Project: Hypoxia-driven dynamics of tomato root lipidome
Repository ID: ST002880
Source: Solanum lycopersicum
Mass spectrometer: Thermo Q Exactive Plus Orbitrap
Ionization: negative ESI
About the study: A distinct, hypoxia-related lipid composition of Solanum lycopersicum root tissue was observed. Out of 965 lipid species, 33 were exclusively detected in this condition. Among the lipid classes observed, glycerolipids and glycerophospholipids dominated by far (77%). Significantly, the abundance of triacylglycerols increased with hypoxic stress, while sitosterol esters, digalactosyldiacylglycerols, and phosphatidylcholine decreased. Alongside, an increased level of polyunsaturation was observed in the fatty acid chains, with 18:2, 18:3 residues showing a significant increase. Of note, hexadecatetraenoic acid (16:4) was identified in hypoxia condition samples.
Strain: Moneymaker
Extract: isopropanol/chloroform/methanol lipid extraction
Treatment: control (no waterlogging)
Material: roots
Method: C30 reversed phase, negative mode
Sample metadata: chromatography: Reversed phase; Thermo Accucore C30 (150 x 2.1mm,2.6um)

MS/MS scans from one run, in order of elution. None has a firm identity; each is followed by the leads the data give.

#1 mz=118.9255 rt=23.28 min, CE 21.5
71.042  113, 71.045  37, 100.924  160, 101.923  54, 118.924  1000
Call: Reads as inorganic or metal-containing ion. A better scan would help confirm this. (p = 0.78) The spectrum may be mixed.

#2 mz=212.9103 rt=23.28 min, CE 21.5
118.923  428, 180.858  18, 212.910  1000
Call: Reads as inorganic or metal-containing ion. (p = 0.80)

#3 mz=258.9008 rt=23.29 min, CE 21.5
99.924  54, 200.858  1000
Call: Reads as inorganic or metal-containing ion. A better scan would help confirm this. (p = 0.78)

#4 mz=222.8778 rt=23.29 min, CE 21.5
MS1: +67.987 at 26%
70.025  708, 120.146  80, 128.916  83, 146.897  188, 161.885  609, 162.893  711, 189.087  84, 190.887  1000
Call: Reads as inorganic or metal-containing ion. (p = 0.80)

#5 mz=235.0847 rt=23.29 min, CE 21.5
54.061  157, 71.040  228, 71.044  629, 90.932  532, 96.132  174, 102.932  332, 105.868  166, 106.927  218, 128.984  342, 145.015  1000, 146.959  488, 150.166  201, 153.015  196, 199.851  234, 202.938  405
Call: Reads as inorganic or metal-containing ion. A better scan would help confirm this. (p = 0.78)

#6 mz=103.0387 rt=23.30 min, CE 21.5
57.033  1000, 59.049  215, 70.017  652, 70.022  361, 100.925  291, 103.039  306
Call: Losses from the precursor: CH2O2 to 57.033. The spectrum may be mixed.

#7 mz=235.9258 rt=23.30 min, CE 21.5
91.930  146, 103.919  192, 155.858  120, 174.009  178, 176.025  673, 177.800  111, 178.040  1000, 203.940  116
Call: Reads as inorganic or metal-containing ion. A better scan would help confirm this. (p = 0.78) The spectrum may be mixed.

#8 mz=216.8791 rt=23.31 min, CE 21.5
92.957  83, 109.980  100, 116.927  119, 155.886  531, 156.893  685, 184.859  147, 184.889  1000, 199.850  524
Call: Reads as inorganic or metal-containing ion. (p = 0.80) The spectrum may be mixed.
